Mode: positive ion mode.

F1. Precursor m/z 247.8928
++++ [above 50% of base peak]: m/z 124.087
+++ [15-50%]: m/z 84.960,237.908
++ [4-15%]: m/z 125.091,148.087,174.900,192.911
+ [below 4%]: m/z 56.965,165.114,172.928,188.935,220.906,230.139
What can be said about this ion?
Likely inorganic or metal-containing ion. RT = 14 s

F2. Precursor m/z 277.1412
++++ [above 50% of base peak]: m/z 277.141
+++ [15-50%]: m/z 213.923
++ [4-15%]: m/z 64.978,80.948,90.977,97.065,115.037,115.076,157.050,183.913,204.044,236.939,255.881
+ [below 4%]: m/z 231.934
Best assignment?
Best ion formula, uncertain: C14H22NaO4+. Another ion of the same compound would help confirm this. RT = 223 s

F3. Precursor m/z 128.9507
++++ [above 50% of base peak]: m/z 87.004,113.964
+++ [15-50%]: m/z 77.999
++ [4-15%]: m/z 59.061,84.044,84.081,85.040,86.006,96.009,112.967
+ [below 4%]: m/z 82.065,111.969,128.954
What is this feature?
No confident match or formula. RT = 353 s

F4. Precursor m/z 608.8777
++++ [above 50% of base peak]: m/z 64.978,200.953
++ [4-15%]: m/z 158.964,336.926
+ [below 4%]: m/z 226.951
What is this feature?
Likely inorganic or metal-containing ion. RT = 495 s

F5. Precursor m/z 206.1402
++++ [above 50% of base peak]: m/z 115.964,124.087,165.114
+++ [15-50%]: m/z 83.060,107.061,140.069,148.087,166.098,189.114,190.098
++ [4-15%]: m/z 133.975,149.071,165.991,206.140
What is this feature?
Ion formula C10H16N5+; adduct and structure open. RT = 497 s.
Peaks:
- 83.060: C4H7N2+
- 107.061: C6H7N2+ (loss of C4H9N3)
- 124.087: C6H10N3+ (loss of C4H6N2)
- 148.087: C8H10N3+ (loss of C2H6N2)
- 165.114: C8H13N4+ (loss of C2H3N)
- 189.114: C10H13N4+ (loss of NH3)
- 206.140: precursor

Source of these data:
Instrument: Q Exactive
Study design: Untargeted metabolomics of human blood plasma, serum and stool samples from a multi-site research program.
Run type: blank
Title: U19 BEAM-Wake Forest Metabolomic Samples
